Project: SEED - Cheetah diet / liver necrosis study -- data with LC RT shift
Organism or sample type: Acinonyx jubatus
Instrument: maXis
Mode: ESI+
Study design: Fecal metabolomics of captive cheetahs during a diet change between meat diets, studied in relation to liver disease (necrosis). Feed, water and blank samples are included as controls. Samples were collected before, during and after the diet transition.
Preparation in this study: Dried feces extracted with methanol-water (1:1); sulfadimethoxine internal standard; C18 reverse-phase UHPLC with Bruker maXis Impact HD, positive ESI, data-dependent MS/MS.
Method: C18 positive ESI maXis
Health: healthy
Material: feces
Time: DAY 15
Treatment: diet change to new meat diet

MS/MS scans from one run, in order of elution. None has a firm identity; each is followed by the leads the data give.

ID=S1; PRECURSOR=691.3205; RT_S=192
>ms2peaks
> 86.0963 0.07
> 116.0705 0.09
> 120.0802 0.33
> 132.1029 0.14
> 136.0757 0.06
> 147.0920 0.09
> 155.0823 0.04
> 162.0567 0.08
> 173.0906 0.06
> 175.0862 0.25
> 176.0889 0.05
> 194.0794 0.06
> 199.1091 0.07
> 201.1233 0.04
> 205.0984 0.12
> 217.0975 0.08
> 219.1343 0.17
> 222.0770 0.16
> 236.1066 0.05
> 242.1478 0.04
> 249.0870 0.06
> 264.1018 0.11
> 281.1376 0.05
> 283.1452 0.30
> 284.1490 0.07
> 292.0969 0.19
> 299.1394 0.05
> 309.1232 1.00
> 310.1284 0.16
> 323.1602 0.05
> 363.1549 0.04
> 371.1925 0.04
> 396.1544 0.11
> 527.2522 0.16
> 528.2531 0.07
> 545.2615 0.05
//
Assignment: Tentative composition C33H47N4O12+.
Annotated peaks: m/z 527.2522 C32H35N2O5+ (loss of CH12N2O7); m/z 396.1544 C21H22N3O5+; m/z 371.1925 C16H27N4O6+; m/z 363.1549 C18H23N2O6+; m/z 323.1602 C16H23N2O5+; m/z 309.1232 C18H17N2O3+; m/z 299.1394 C17H19N2O3+; m/z 292.0969 C18H14NO3+; m/z 281.1376 C15H21O5+; m/z 264.1018 C17H14NO2+; m/z 249.0870 C12H13N2O4+; m/z 236.1066 C16H14NO+; m/z 219.1343 C9H19N2O4+; m/z 217.0975 C12H13N2O2+; m/z 201.1233 C9H17N2O3+; m/z 175.0862 C10H11N2O+; m/z 147.0920 C9H11N2+; m/z 136.0757 C8H10NO+; m/z 120.0802 C8H10N+; m/z 116.0705 C5H10NO2+; m/z 86.0963 C5H12N+

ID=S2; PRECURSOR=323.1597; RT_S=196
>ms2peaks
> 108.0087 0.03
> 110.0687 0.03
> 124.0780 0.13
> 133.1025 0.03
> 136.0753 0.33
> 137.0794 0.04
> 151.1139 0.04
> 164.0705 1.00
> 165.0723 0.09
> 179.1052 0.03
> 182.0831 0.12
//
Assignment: The ion is C16H23N2O5+. A better scan would help confirm this.
Annotated peaks: m/z 164.0705 C9H10NO2+ (loss of C7H13NO3); m/z 136.0753 C8H10NO+ (loss of C8H13NO4)

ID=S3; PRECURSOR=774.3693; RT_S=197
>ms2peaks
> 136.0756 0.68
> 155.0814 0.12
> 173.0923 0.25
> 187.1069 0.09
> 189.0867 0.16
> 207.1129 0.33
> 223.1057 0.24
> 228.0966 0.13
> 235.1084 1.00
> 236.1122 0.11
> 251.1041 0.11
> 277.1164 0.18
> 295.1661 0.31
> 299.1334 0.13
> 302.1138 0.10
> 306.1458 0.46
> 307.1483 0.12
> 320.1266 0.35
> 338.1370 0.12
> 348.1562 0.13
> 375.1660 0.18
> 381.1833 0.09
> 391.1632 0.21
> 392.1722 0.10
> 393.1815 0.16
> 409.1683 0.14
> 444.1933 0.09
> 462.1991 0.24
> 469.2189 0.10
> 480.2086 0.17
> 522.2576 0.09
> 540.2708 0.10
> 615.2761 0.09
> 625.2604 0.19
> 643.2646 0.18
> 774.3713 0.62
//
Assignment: Small ions: 173.0923 C7H13N2O3+, 155.0814 C7H11N2O2+, 136.0756 C8H10NO+. Commonly read as 136.0756 (tyrosine immonium), though other structures fit.

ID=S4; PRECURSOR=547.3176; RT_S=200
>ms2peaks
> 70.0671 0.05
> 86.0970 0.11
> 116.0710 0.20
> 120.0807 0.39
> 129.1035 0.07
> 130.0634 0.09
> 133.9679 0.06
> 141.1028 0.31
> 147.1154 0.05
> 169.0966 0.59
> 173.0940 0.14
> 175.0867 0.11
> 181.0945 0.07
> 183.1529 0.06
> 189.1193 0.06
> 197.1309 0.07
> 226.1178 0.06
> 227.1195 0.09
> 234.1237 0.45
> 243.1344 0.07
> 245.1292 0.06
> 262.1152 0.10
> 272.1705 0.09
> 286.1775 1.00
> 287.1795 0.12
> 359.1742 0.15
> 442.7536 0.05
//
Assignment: Small ions: 120.0807 C8H10N+, 116.0710 C5H10NO2+. Commonly read as 120.0807 (phenylalanine immonium), though other structures fit.

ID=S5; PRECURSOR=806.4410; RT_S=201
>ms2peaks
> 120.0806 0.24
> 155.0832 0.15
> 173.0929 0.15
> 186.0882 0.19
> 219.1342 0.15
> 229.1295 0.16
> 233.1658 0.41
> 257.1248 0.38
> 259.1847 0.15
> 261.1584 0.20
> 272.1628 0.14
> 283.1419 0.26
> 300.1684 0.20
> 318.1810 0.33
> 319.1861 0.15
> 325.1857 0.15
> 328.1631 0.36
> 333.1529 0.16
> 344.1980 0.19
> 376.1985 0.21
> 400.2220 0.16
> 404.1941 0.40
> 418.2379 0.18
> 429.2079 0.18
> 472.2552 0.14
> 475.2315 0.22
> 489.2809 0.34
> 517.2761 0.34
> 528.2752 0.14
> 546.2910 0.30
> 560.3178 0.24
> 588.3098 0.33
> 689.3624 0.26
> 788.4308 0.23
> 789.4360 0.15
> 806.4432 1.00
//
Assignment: Tentative composition C37H60N9O11+.
Annotated peaks: m/z 806.4432 precursor; m/z 789.4360 C37H59N9O10+•; m/z 788.4308 C37H58N9O10+ (loss of H2O); m/z 528.2752 C22H38N7O8+; m/z 475.2315 C26H35O8+; m/z 404.1941 C20H22N9O+; m/z 400.2220 C22H30N3O4+; m/z 328.1631 C14H18N9O+; m/z 318.1810 C17H24N3O3+; m/z 300.1684 C13H18N9+; m/z 283.1419 C13H15N8+; m/z 272.1628 C15H20N4O+•; m/z 229.1295 C9H17N4O3+; m/z 120.0806 C8H10N+

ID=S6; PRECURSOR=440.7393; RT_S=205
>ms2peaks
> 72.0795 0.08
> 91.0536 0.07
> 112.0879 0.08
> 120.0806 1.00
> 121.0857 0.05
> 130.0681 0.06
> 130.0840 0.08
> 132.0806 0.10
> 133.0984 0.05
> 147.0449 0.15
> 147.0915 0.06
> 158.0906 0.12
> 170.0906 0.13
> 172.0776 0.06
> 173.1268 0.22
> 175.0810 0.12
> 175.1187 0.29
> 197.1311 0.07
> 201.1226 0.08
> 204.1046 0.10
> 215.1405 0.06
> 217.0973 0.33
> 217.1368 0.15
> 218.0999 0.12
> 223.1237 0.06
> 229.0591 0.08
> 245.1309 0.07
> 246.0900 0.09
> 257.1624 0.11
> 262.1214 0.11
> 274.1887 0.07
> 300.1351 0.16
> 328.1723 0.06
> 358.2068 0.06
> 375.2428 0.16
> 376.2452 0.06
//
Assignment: Small ions: 147.0915 C9H11N2+, 132.0806 C9H10N+, 120.0806 C8H10N+, 91.0536 C7H7+. Commonly read as 120.0806 (phenylalanine immonium), though other structures fit.

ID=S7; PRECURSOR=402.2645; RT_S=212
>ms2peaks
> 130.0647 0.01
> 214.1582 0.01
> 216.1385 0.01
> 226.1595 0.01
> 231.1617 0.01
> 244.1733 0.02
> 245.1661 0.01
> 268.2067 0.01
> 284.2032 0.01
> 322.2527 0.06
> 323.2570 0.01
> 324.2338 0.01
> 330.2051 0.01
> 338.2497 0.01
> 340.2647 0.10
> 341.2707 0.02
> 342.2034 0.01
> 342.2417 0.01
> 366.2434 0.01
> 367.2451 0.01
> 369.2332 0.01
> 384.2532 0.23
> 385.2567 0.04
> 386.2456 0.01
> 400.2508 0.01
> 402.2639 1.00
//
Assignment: Ion C24H36NO4+, likely [M+H]+ of C24H35NO4; structure open.
Annotated peaks: m/z 402.2639 precursor; m/z 384.2532 C24H34NO3+ (loss of H2O); m/z 330.2051 C20H28NO3+ (loss of C4H8O); m/z 322.2527 C23H32N+ (loss of CH4O4); m/z 226.1595 C16H20N+ (loss of C8H16O4); m/z 214.1582 C15H20N+ (loss of C9H16O4)

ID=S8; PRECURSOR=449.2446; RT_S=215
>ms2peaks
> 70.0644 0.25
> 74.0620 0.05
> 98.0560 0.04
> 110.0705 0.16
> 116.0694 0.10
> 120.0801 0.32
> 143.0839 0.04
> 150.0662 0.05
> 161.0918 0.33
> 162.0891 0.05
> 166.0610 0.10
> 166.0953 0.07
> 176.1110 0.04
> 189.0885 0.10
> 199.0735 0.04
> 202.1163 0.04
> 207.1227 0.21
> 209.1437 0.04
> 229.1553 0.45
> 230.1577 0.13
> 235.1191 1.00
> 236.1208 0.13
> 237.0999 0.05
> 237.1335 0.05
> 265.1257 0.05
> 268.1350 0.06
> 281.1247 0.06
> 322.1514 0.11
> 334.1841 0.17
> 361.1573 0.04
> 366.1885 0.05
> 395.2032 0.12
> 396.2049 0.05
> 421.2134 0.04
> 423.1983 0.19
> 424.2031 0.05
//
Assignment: Probably not a sample metabolite as such: magnesium adduct ion, MgC17H37N4O8+.

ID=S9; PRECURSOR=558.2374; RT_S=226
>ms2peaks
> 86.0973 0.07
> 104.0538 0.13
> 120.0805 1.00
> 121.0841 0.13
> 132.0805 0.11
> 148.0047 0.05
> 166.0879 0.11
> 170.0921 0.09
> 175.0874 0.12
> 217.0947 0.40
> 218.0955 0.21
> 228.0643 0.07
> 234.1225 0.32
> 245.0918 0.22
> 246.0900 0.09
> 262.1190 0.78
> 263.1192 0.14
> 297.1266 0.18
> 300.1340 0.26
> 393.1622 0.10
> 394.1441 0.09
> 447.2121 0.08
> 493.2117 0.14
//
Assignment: [M+H]+ of C27H35N5O6S; probably CSCCC(NC(=O)C(CC(N)=O)NC(=O)C(N)Cc1ccccc1)C(=O)NC(Cc1ccccc1)C(=O)O or a near isomer. Class: Polypeptides.
Candidates for C27H35N5O6S [M+H]+, with the chance of each: CSCCC(NC(=O)C(CC(N)=O)NC(=O)C(N)Cc1ccccc1)C(=O)NC(Cc1ccccc1)C(=O)O, p=0.74; something else, p=0.26
Annotated peaks: m/z 493.2117 C23H33N4O6S+ (loss of C4H3N); m/z 393.1622 C23H25N2O2S+ (loss of C4H11N3O4); m/z 262.1190 C13H16N3O3+; m/z 246.0900 C9H16N3O3S+; m/z 234.1225 C12H16N3O2+; m/z 175.0874 C10H11N2O+; m/z 170.0921 C7H12N3O2+; m/z 132.0805 C9H10N+; m/z 120.0805 C8H10N+; m/z 86.0973 C5H12N+

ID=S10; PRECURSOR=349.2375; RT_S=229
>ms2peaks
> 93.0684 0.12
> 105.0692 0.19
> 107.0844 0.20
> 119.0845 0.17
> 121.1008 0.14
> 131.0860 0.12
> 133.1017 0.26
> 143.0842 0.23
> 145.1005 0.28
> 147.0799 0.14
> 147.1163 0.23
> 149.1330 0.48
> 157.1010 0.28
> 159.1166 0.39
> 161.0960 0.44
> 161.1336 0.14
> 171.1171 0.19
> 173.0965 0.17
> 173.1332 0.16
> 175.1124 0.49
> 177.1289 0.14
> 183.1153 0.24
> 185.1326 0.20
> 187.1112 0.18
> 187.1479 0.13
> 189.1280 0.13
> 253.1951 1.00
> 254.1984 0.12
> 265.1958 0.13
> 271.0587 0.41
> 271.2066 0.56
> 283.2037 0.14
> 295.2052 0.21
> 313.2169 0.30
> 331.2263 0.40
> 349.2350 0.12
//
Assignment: Ion C21H33O4+, likely [M+H]+ of C21H32O4; structure open. Class: Steroids and steroid derivatives.
Candidates for C21H32O4 [M+H]+, with the chance of each: CC(=O)C1(O)CCC2C3CCC4CC(O)CCC4(C)C3C(=O)CC21C, p=0.44; Alfadolone, CC12CC(=O)C3C(CCC4CC(O)CCC43C)C1CCC2C(=O)CO, p=0.30; CC(=O)C1(O)CCC2C3CC(=O)C4CC(O)CCC4(C)C3CCC21C, p=0.06; something else, p=0.20
Annotated peaks: m/z 349.2350 precursor; m/z 331.2263 C21H31O3+ (loss of H2O); m/z 313.2169 C21H29O2+ (loss of 2 H2O); m/z 295.2052 C21H27O+ (loss of 3 H2O); m/z 265.1958 C20H25+ (loss of CH8O4); m/z 253.1951 C19H25+ (loss of C2H8O4); m/z 189.1280 C13H17O+ (loss of C8H16O3); m/z 187.1479 C14H19+ (loss of C7H14O4); m/z 187.1112 C13H15O+ (loss of C8H18O3); m/z 185.1326 C14H17+ (loss of C7H16O4); m/z 175.1124 C12H15O+ (loss of C9H18O3); m/z 173.1332 C13H17+ (loss of C8H16O4); m/z 173.0965 C12H13O+ (loss of C9H20O3); m/z 171.1171 C13H15+ (loss of C8H18O4); m/z 161.0960 C11H13O+ (loss of C10H20O3); m/z 159.1166 C12H15+ (loss of C9H18O4); m/z 157.1010 C12H13+ (loss of C9H20O4); m/z 149.1330 C11H17+; m/z 147.1163 C11H15+; m/z 147.0799 C10H11O+; m/z 145.1005 C11H13+; m/z 133.1017 C10H13+; m/z 131.0860 C10H11+; m/z 121.1008 C9H13+; m/z 119.0845 C9H11+; m/z 107.0844 C8H11+; m/z 105.0692 C8H9+

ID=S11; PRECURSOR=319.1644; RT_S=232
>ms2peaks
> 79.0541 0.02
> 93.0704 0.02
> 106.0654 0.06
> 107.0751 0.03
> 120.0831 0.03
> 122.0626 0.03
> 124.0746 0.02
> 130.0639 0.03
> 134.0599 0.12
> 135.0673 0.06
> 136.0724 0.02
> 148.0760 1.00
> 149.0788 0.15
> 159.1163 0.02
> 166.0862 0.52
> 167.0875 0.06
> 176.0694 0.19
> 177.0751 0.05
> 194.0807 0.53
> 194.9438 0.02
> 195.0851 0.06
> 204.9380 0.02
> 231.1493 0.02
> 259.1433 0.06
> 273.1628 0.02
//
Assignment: Ion C17H23N2O4+, likely [M+H]+ of C17H22N2O4; structure open.
Annotated peaks: m/z 259.1433 C15H19N2O2+ (loss of C2H4O2); m/z 194.0807 C10H12NO3+ (loss of C7H11NO); m/z 176.0694 C10H10NO2+ (loss of C7H13NO2); m/z 166.0862 C9H12NO2+ (loss of C8H11NO2); m/z 148.0760 C9H10NO+ (loss of C8H13NO3); m/z 134.0599 C8H8NO+ (loss of C9H15NO3); m/z 106.0654 C7H8N+

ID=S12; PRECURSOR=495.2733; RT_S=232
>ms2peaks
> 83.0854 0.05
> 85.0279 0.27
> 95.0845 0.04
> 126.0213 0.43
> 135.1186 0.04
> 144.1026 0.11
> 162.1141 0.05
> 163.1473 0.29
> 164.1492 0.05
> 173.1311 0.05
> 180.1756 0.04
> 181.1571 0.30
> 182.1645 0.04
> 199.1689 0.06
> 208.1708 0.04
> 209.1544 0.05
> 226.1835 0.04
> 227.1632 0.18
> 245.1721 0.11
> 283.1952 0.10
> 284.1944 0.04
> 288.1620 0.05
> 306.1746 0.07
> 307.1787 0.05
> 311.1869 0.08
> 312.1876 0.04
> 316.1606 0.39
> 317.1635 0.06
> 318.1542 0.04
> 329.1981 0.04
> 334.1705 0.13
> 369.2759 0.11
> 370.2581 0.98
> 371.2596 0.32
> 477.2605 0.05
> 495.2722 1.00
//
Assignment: Ion C22H43N2O8S+, likely [M+H]+ of C22H42N2O8S; structure open.
Candidates for C22H42N2O8S [M+H]+, with the chance of each: C[N+](C)(C)CC(CC(=O)[O-])OC(=O)CCCCCCCCCCCC(=O)NCCS(=O)(=O)O (in silico), p=0.21; something else, p=0.79
Annotated peaks: m/z 495.2722 precursor; m/z 477.2605 C22H41N2O7S+ (loss of H2O); m/z 370.2581 C20H36NO5+ (loss of C2H7NO3S); m/z 288.1620 C14H26NO3S+; m/z 227.1632 C13H23O3+; m/z 199.1689 C12H23O2+; m/z 163.1473 C12H19+; m/z 144.1026 C7H14NO2+; m/z 126.0213 C2H8NO3S+; m/z 95.0845 C7H11+; m/z 85.0279 C4H5O2+; m/z 83.0854 C6H11+

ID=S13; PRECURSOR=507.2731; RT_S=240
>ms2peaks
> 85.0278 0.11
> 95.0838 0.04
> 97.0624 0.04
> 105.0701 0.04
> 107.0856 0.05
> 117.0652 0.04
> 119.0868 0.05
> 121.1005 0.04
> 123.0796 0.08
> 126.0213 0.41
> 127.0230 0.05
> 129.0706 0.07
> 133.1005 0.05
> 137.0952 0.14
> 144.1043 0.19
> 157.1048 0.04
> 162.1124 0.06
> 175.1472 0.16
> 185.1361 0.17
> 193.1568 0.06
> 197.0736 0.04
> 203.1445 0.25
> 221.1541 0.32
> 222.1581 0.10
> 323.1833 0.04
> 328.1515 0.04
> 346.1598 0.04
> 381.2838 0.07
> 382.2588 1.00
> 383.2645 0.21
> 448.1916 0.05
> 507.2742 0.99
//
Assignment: Tentative composition C23H43N2O8S+.
Candidates for C23H42N2O8S [M+H]+, with the chance of each: C[N+](C)(C)CC(CC(=O)[O-])OC(=O)CCCCCCCC=CCCCC(=O)NCCS(=O)(=O)O (in silico), p=0.19; something else, p=0.81
Annotated peaks: m/z 507.2742 precursor; m/z 382.2588 C21H36NO5+ (loss of C2H7NO3S); m/z 381.2838 C19H41O7+ (loss of C4H2N2OS); m/z 221.1541 C14H21O2+; m/z 185.1361 C11H21S+; m/z 175.1472 C13H19+; m/z 162.1124 C7H16NO3+; m/z 137.0952 C9H13O+; m/z 133.1005 C10H13+; m/z 129.0706 C10H9+; m/z 126.0213 C2H8NO3S+; m/z 123.0796 C8H11O+; m/z 121.1005 C9H13+; m/z 117.0652 C4H9N2O2+; m/z 107.0856 C8H11+; m/z 85.0278 C4H5O2+

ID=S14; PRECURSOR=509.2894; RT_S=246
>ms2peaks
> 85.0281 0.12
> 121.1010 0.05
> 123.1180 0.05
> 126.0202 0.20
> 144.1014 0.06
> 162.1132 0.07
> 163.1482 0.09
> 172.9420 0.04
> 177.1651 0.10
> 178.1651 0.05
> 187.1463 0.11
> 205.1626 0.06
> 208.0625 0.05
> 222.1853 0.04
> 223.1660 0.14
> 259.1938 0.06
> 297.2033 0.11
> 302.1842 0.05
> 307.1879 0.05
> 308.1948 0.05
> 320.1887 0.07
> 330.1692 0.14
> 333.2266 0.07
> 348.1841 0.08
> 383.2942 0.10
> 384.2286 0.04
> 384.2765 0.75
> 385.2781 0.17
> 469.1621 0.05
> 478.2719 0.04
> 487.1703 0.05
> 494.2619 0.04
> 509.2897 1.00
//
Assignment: The ion is C23H45N2O8S+. A better scan would help confirm this.

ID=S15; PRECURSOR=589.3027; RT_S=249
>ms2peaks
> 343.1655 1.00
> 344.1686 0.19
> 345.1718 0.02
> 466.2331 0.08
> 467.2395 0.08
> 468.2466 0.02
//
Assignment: [M+H]+ of C33H40N4O6; best candidate, uncertain: C=CC1=C(C)C(CC2=NC(=Cc3[nH]c(CC4NC(=O)C(C)=C4CC)c(C)c3CCC(=O)O)C(CCC(=O)O)=C2C)NC1=O. Class: Tetrapyrroles and derivatives.
Candidates for C33H40N4O6 [M+H]+, with the chance of each: C=CC1=C(C)C(CC2=NC(=Cc3[nH]c(CC4NC(=O)C(C)=C4CC)c(C)c3CCC(=O)O)C(CCC(=O)O)=C2C)NC1=O, p=0.55; something else, p=0.45
Annotated peaks: m/z 466.2331 C26H32N3O5+ (loss of C7H9NO); m/z 343.1655 C19H23N2O4+

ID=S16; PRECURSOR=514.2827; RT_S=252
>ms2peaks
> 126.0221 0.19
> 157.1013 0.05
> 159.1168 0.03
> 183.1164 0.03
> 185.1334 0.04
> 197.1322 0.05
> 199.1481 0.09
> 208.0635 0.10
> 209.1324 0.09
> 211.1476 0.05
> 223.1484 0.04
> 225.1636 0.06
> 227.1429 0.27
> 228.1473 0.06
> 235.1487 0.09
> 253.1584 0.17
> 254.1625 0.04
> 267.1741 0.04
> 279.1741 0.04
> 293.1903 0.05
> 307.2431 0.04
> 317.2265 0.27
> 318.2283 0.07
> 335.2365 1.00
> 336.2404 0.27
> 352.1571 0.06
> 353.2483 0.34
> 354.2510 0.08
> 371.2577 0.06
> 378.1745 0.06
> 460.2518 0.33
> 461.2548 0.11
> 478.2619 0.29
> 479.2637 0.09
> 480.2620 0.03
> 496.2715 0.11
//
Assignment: Likely 7-oxo-taurodeoxycholate, CC(CCC(=O)NCCS(=O)(=O)O)C1CCC2C3C(=O)CC4CC(O)CCC4(C)C3CC(O)C12C (C26H43NO7S, [M+H]+). Class: Steroids and steroid derivatives.
Candidates for C26H43NO7S [M+H]+, with the chance of each: 7-oxo-taurodeoxycholate, CC(CCC(=O)NCCS(=O)(=O)O)C1CCC2C3C(=O)CC4CC(O)CCC4(C)C3CC(O)C12C, p=0.70; something else, p=0.30
Annotated peaks: m/z 496.2715 C26H42NO6S+ (loss of H2O); m/z 478.2619 C26H40NO5S+ (loss of 2 H2O); m/z 460.2518 C26H38NO4S+ (loss of 3 H2O); m/z 371.2577 C24H35O3+ (loss of C2H9NO4S); m/z 353.2483 C24H33O2+ (loss of C2H11NO5S); m/z 352.1571 C18H26NO4S+ (loss of C8H18O3); m/z 335.2365 C24H31O+ (loss of C2H13NO6S); m/z 317.2265 C24H29+ (loss of C2H15NO7S); m/z 253.1584 C18H21O+; m/z 235.1487 C18H19+; m/z 227.1429 C16H19O+; m/z 225.1636 C17H21+; m/z 223.1484 C17H19+; m/z 211.1476 C16H19+; m/z 209.1324 C16H17+; m/z 208.0635 C7H14NO4S+ (*C(C)CCC(=O)NCCS(=O)(=O)O); m/z 199.1481 C15H19+; m/z 197.1322 C15H17+; m/z 157.1013 C12H13+; m/z 126.0221 C2H8NO3S+
